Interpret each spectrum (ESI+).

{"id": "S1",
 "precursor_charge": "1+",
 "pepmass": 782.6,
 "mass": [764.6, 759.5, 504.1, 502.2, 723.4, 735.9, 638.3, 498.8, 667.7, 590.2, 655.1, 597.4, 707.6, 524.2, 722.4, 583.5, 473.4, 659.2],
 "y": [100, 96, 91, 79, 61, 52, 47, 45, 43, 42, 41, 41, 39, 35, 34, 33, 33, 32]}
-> Tentative composition C44H81NO8P+. This spectrum alone may not be enough to confirm it. Elutes at 78.6 min. Collision energy 35.

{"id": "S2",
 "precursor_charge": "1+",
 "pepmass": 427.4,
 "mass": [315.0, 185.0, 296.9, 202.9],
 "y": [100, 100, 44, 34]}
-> Tentative composition C26H51O4+. This spectrum alone may not be enough to confirm it. Elutes at 81.2 min. Collision energy 35.

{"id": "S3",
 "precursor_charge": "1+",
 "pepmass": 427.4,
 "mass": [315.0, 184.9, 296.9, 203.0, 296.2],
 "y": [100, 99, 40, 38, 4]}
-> Tentative composition C26H51O4+. This spectrum alone may not be enough to confirm it. Elutes at 81.3 min. Collision energy 35.

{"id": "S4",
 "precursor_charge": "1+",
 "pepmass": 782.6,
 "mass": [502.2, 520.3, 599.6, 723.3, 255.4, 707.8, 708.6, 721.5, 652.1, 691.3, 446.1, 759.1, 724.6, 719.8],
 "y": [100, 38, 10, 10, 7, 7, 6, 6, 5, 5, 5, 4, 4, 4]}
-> Tentative composition C44H81NO8P+. This spectrum alone may not be enough to confirm it. Elutes at 76.6 min. Collision energy 35.

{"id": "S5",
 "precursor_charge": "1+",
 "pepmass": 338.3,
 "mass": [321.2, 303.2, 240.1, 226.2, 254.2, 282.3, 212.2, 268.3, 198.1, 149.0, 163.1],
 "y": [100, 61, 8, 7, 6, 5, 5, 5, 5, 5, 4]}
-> Tentative composition C22H44NO+. This spectrum alone may not be enough to confirm it. Elutes at 74.3 min. Collision energy 35.

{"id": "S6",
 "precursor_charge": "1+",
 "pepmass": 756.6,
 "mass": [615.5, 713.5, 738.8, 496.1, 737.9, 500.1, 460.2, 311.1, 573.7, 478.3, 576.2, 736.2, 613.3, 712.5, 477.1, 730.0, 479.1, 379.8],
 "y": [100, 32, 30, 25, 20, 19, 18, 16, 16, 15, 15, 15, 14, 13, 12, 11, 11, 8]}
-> Tentative composition C40H80NNaO8P+. This spectrum alone may not be enough to confirm it. Elutes at 78.3 min. Collision energy 35.

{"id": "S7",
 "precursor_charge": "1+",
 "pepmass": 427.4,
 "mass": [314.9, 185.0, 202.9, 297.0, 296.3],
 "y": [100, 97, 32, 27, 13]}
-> Tentative composition C26H51O4+. This spectrum alone may not be enough to confirm it. Elutes at 81.2 min. Collision energy 35.

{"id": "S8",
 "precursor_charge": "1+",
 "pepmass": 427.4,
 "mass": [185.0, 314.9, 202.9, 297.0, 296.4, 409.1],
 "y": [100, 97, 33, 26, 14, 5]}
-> Tentative composition C26H51O4+. This spectrum alone may not be enough to confirm it. Elutes at 81.5 min. Collision energy 35.

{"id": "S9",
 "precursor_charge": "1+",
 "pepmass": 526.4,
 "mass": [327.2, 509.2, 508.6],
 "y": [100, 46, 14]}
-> Tentative composition C27H60NO8+. This spectrum alone may not be enough to confirm it. (p = 0.73). Elutes at 80.1 min. Collision energy 35.

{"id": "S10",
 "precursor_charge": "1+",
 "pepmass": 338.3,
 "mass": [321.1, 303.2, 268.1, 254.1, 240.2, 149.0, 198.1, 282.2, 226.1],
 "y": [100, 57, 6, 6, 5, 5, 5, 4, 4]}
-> Tentative composition C22H44NO+. This spectrum alone may not be enough to confirm it. Elutes at 74.5 min. Collision energy 35.

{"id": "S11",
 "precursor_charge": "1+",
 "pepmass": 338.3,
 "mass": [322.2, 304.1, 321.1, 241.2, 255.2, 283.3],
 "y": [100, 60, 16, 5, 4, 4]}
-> Tentative composition C22H44NO+. This spectrum alone may not be enough to confirm it. Elutes at 74.3 min. Collision energy 35.

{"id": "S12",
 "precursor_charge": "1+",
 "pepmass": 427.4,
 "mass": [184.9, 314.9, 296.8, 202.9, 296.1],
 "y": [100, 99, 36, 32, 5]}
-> Tentative composition C26H51O4+. This spectrum alone may not be enough to confirm it. Elutes at 81.4 min. Collision energy 35.

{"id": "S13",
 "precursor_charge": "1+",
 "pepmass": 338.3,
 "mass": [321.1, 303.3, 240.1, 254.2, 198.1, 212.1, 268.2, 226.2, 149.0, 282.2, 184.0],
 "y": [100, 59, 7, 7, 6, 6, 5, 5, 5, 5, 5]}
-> Tentative composition C22H44NO+. This spectrum alone may not be enough to confirm it. Elutes at 74.4 min. Collision energy 35.

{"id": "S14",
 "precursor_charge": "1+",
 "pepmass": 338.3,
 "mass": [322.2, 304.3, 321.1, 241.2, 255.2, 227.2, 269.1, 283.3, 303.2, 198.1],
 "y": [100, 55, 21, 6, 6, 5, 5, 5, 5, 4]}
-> Tentative composition C22H44NO+. This spectrum alone may not be enough to confirm it. Elutes at 74.4 min. Collision energy 35.

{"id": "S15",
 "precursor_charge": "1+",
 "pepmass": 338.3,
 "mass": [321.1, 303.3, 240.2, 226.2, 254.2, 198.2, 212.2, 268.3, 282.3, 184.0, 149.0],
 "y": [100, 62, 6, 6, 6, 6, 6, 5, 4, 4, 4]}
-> Tentative composition C22H44NO+. This spectrum alone may not be enough to confirm it. Elutes at 74.4 min. Collision energy 35.

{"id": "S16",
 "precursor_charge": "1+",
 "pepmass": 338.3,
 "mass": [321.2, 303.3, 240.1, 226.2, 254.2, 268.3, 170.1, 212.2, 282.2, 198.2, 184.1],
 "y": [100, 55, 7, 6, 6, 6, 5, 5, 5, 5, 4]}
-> Tentative composition C22H44NO+. This spectrum alone may not be enough to confirm it. Elutes at 74.5 min. Collision energy 35.

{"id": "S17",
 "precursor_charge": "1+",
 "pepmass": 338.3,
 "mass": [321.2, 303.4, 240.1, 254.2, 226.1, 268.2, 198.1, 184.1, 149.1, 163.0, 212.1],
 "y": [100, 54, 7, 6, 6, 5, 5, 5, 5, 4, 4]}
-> Tentative composition C22H44NO+. This spectrum alone may not be enough to confirm it. Elutes at 74.4 min. Collision energy 35.

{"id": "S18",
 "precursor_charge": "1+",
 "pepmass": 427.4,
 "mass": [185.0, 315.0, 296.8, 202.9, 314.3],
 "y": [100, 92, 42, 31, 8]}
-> Tentative composition C26H51O4+. This spectrum alone may not be enough to confirm it. Elutes at 81.3 min. Collision energy 35.

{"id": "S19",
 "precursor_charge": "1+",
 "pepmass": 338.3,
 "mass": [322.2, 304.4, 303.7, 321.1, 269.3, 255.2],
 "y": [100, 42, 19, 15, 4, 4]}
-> Tentative composition C22H44NO+. This spectrum alone may not be enough to confirm it. Elutes at 74.3 min. Collision energy 35.

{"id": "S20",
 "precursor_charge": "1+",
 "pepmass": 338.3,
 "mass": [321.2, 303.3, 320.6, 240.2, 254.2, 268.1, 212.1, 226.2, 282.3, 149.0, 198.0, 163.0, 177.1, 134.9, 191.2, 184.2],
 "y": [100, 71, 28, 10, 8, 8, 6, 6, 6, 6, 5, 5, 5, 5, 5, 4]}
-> Tentative composition C22H44NO+. This spectrum alone may not be enough to confirm it. Elutes at 74.5 min. Collision energy 35.

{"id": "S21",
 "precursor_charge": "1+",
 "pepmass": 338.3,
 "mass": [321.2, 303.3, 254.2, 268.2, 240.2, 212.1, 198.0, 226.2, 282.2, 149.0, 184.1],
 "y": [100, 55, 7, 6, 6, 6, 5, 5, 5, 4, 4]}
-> Tentative composition C22H44NO+. This spectrum alone may not be enough to confirm it. Elutes at 74.3 min. Collision energy 35.

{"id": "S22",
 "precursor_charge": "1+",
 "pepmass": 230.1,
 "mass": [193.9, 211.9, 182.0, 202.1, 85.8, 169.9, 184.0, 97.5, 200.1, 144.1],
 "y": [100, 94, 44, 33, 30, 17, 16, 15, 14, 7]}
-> Tentative composition C10H16NO5+. This spectrum alone may not be enough to confirm it. Elutes at 74.6 min. Collision energy 35.

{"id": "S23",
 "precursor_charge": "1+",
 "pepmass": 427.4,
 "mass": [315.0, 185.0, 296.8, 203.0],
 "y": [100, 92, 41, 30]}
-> Tentative composition C26H51O4+. This spectrum alone may not be enough to confirm it. Elutes at 81.3 min. Collision energy 35.

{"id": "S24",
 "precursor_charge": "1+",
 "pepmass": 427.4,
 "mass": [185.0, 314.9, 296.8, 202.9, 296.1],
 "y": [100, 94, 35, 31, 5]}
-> Tentative composition C26H51O4+. This spectrum alone may not be enough to confirm it. Elutes at 81.4 min. Collision energy 35.

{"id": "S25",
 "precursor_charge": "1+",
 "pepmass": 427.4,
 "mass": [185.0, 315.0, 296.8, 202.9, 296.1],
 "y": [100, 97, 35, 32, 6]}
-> Tentative composition C26H51O4+. This spectrum alone may not be enough to confirm it. Elutes at 81.4 min. Collision energy 35.

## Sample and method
Study organism: Solanum lycopersicum
Mass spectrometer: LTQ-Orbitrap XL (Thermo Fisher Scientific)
Sample: tissue: fruit; isolate: KTP001; dev stage: stage 4 fruit; organism: Solanum lycopersicum
Dataset: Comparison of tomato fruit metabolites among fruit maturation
